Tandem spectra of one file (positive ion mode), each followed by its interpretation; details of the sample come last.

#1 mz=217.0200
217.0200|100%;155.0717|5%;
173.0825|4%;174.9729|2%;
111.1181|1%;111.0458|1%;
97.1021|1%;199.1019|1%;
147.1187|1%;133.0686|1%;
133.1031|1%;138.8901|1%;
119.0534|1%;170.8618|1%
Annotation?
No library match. Formula: undetermined. Precursor loses C3H6 to 174.9729. Fragments with one fitting formula: 111.0458 C6H7O2+. Elutes at 27.8 min.

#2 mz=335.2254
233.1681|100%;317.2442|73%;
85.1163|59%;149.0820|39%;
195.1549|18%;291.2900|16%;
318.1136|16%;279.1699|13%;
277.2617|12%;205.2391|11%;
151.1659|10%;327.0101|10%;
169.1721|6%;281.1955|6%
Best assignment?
Tentative composition C20H31O4+. This scan alone may not settle the call. Much of the strong signal is not assigned to this ion. Elutes at 28.1 min.

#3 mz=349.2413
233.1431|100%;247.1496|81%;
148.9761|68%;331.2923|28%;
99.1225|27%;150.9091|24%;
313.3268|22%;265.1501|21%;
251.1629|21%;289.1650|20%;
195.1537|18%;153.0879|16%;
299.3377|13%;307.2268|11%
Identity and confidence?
Tentative composition C21H33O4+. This scan alone may not settle the call. Much of the strong signal is not assigned to this ion. Elutes at 28.4 min.

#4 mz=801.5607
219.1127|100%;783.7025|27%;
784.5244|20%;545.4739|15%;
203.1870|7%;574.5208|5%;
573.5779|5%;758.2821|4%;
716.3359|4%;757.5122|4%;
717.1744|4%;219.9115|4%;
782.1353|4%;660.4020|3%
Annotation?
Tentative composition C48H73N4O6+. This ion alone may not settle the call. Elutes at 28.5 min.

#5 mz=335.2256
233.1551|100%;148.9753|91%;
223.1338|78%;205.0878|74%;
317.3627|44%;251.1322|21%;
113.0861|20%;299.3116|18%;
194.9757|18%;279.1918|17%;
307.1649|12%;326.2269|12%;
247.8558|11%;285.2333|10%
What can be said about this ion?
Tentative composition C20H31O4+. Elutes at 29.2 min.

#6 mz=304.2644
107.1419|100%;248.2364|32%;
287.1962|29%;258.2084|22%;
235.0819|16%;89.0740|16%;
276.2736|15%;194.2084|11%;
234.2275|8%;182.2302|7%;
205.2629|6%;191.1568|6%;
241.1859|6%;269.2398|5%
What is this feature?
Tentative composition C18H35NNaO+. This ion alone may not settle the call. Elutes at 29.5 min.

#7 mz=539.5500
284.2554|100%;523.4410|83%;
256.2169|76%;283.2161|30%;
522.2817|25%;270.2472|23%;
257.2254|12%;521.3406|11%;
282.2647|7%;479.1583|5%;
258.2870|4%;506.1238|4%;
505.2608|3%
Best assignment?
Tentative composition C34H69N2O2+. What was isolated is the M+2 isotope of that ion. Elutes at 29.9 min.

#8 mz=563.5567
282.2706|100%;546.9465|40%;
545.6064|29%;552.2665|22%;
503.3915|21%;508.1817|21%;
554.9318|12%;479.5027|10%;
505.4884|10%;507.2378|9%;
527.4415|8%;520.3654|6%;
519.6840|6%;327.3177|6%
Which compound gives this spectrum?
Tentative composition C36H71N2O2+. This ion alone may not settle the call. Elutes at 30.0 min.

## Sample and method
Organism: Mus musculus
Acquired on: LTQ Orbitrap Velos
Preparation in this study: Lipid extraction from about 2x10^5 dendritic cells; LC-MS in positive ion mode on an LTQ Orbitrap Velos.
Material: dendritic cells
Treatment: West Nile virus wild type (WNV-NY)
Time: 4 h
Method: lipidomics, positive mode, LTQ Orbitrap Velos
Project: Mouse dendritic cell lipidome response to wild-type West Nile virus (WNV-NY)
